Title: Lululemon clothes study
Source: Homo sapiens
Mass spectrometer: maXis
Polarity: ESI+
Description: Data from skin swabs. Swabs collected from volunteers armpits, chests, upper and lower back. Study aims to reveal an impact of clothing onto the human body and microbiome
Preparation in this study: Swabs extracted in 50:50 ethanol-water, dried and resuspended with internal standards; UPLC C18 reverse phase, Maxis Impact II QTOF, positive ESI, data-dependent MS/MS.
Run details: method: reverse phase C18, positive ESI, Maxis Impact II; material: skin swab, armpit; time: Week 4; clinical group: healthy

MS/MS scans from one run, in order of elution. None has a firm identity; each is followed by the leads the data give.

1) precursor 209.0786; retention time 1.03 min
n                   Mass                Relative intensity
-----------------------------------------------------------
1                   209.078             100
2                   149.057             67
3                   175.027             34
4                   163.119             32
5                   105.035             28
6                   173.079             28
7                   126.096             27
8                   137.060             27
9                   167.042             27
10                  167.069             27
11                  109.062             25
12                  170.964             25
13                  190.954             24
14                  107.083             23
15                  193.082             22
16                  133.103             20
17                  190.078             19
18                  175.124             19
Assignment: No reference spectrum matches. No confident formula. Precursor loses C2H2O to 167.069, C2H4O2 to 149.057.

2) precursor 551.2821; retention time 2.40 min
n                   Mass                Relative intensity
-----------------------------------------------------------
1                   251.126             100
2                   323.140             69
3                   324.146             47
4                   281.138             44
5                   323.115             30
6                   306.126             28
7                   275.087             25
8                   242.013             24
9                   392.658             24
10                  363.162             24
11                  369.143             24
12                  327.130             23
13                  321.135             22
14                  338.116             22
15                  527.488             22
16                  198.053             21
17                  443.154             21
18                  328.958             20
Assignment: Ion formula probably C24H43N2O12+. Another ion of the same compound would help confirm this.
Peaks:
242.013 C5H8NO10+
281.138 C15H21O5+
327.130 C12H23O10+
369.143 C14H25O11+ loss of C10H18N2O

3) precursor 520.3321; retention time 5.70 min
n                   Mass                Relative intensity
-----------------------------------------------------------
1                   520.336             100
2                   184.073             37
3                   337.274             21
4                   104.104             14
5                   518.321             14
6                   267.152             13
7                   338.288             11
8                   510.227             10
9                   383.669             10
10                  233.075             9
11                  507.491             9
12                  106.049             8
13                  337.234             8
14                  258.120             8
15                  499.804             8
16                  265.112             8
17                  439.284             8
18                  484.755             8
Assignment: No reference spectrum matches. No confident formula. By mass alone: 106.049 C3H8NO3+.

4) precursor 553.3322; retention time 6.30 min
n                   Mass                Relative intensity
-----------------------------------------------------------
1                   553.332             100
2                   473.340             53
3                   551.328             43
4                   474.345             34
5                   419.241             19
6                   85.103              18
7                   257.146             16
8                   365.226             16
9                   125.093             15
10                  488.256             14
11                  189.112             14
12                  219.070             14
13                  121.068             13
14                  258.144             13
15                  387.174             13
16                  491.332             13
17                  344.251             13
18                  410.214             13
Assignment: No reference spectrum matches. No confident formula. By mass alone: 85.103 C6H13+.

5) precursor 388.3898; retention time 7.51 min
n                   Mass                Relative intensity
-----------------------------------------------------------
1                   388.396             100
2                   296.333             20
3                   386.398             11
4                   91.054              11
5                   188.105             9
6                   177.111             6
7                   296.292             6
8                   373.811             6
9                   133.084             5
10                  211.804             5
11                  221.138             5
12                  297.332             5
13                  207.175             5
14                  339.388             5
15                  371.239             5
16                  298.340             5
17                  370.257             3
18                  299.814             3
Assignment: Tentatively N-Benzyldimethylstearyl ammonium, CCCCCCCCCCCCCCCCCC[N+](C)(C)Cc1ccccc1 or a related isomer (C27H50N, [M]+).
